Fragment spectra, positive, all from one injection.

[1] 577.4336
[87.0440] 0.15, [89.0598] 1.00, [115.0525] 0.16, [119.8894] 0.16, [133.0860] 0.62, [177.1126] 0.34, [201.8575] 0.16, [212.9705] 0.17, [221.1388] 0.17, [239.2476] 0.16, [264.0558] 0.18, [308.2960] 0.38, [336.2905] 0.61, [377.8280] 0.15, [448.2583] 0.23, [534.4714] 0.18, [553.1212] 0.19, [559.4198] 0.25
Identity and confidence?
By mass alone: 89.0598 C4H9O2+, 87.0440 C4H7O2+. No confident formula. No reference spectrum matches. The spectrum may be mixed. RT = 161 s Energy setting: 35.

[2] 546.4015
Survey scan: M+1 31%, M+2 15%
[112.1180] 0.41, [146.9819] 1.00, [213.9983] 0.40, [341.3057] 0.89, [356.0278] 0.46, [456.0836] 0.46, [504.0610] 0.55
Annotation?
Ion formula probably C29H56NO8+. This scan alone may not settle the call. Some main peaks are unassigned, so the spectrum may be mixed. RT = 162 s Energy setting: 35.

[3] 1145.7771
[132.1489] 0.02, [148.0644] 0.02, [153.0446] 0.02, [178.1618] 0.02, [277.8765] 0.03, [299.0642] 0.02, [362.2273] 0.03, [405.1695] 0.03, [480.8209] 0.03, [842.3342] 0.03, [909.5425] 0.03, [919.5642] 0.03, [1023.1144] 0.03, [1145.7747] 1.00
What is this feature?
Ion formula probably C56H114NaO21+. This ion alone may not settle the call. RT = 162 s Energy setting: 35.

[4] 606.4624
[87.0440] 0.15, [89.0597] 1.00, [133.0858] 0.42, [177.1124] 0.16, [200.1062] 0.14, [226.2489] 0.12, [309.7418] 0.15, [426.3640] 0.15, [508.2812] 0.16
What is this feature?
By mass alone: 89.0597 C4H9O2+, 87.0440 C4H7O2+. No confident formula. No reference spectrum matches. RT = 163 s Energy setting: 35.

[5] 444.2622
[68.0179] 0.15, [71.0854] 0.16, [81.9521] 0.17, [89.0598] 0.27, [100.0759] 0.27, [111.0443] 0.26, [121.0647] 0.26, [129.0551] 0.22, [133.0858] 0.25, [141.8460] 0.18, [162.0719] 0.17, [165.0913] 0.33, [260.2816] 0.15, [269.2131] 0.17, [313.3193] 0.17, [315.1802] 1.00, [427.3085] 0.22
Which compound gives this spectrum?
By mass alone: 165.0913 C10H13O2+, 129.0551 C6H9O3+, 121.0647 C8H9O+, 111.0443 C6H7O2+, 100.0759 C5H10NO+, 89.0598 C4H9O2+, 71.0854 C5H11+. No confident formula. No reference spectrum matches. RT = 163 s Energy setting: 35.

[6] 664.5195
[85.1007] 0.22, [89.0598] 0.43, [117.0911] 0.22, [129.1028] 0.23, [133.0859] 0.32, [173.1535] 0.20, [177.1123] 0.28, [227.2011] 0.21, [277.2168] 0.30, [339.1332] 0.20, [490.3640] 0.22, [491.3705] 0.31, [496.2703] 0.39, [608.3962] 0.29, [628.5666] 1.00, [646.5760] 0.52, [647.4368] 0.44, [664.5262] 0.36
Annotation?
By mass alone: 173.1535 C10H21O2+, 129.1028 C6H13N2O+, 117.0911 C6H13O2+, 89.0598 C4H9O2+, 85.1007 C6H13+. No confident formula. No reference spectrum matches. RT = 163 s Energy setting: 35.

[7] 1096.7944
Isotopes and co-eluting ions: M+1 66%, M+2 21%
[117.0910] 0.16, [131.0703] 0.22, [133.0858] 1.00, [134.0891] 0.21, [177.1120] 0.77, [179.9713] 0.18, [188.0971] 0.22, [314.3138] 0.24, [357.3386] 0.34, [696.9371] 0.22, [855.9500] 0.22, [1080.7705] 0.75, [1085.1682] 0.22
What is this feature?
By mass alone: 131.0703 C6H11O3+, 117.0910 C6H13O2+. No confident formula. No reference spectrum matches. RT = 164 s Energy setting: 35.

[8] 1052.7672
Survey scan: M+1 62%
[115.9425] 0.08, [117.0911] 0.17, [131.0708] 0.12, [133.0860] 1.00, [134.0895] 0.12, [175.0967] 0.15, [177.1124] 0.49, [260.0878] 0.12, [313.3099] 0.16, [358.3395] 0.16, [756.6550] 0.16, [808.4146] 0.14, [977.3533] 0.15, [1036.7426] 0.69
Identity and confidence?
By mass alone: 131.0708 C6H11O3+, 117.0911 C6H13O2+. No confident formula. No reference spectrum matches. RT = 164 s Energy setting: 35.

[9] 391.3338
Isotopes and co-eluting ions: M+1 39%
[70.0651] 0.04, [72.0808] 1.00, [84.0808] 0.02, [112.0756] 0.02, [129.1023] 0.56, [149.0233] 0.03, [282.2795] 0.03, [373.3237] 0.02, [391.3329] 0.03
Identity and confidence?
By mass alone: 129.1023 C6H13N2O+, 72.0808 C4H10N+. Tentative formulas, best first: C24H43N2O2+ (score 0.31, explains 79%). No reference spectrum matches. RT = 164 s Energy setting: 35.

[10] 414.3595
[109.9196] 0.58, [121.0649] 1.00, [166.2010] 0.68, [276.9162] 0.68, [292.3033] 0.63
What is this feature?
Ion formula probably C24H48NO4+. This scan alone may not settle the call. RT = 165 s Energy setting: 35.

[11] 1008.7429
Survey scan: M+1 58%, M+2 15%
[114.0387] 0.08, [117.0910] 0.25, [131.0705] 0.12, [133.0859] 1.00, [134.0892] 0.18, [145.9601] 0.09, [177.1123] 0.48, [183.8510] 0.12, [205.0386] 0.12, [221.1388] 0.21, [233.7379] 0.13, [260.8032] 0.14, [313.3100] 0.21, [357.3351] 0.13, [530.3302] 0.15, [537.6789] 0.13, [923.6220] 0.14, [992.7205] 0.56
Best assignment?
By mass alone: 131.0705 C6H11O3+, 117.0910 C6H13O2+. No confident formula. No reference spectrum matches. RT = 165 s Energy setting: 35.

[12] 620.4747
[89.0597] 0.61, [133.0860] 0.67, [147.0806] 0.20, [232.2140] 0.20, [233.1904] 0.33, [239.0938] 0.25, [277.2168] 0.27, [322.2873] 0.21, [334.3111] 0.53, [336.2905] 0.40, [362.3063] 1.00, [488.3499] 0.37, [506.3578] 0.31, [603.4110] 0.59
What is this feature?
By mass alone: 89.0597 C4H9O2+. No confident formula. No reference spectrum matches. The spectrum may be mixed. RT = 166 s Energy setting: 35.

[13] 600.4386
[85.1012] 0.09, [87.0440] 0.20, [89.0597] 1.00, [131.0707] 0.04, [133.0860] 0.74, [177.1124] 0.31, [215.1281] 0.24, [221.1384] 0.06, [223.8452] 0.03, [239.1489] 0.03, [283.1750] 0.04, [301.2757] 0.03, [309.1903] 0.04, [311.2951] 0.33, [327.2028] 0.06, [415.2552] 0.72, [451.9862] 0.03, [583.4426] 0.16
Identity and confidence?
By mass alone: 89.0597 C4H9O2+, 87.0440 C4H7O2+, 85.1012 C6H13+. No confident formula. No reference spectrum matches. The spectrum may be mixed. RT = 166 s Energy setting: 35.

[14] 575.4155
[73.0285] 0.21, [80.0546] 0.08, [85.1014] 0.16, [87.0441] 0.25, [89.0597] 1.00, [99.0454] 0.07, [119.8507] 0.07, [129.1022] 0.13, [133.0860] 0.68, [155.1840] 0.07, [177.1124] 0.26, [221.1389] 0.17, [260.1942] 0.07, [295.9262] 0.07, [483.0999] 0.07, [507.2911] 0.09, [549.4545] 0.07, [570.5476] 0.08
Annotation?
By mass alone: 129.1022 C6H13N2O+, 89.0597 C4H9O2+, 87.0441 C4H7O2+, 85.1014 C6H13+, 73.0285 C3H5O2+. No confident formula. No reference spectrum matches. RT = 167 s Energy setting: 35.

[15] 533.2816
[71.0855] 0.11 "C5H11+", [73.0283] 0.20 "C3H5O2+", [87.0441] 0.12 "C4H7O2+", [89.0597] 0.69, [102.0678] 0.11, [117.0912] 0.10 "C6H13O2+", [127.0865] 0.07 "C6H11N2O+", [133.0860] 0.48, [155.0989] 0.08, [169.1340] 0.13 "C9H17N2O+", [177.1122] 0.18, [221.1387] 0.11, [308.2946] 0.14, [336.2907] 0.37, [407.3279] 0.37, [433.1553] 0.10 "C28H21N2O3+", [464.3508] 0.09, [533.2808] 1.00 "C35H37N2O3+ precursor"
Which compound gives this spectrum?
C35H37N2O3+; most likely C35H36N2O3 as [M+H]+. No structure assigned. This scan alone may not settle the call. RT = 168 s Energy setting: 35.
Ranked candidates for C35H36N2O3 [M+H]+: 2-Anilino-3-methyl-6-(dibutylamino)fluoran, CCCCN(CCCC)c1ccc2c(c1)Oc1cc(C)c(Nc3ccccc3)cc1C21OC(=O)c2ccccc21 22%; CCCCCCN(CC)c1ccc2c(c1)Oc1cc(C)c(Nc3ccccc3)cc1C21OC(=O)c2ccccc21 8%; CCCCN(CCCC)c1ccc2c(c1)Oc1cc(Nc3ccccc3)c(C)cc1C21OC(=O)c2ccccc21 3%; CCCCN(CCCC)c1ccc2c(c1)C1(OC(=O)c3ccccc31)c1cc(Nc3ccccc3)c(C)cc1O2 3%; none of these 64%

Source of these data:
Sample origin: Homo sapiens
Instrument: Obitrap ID-X Tribrid
Decomposition stage: Fresh
Material: tibial bone
Clinical group: deceased body donor
Method: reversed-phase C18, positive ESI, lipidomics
Time: 2-10 days (fresh, pre-placement)
Data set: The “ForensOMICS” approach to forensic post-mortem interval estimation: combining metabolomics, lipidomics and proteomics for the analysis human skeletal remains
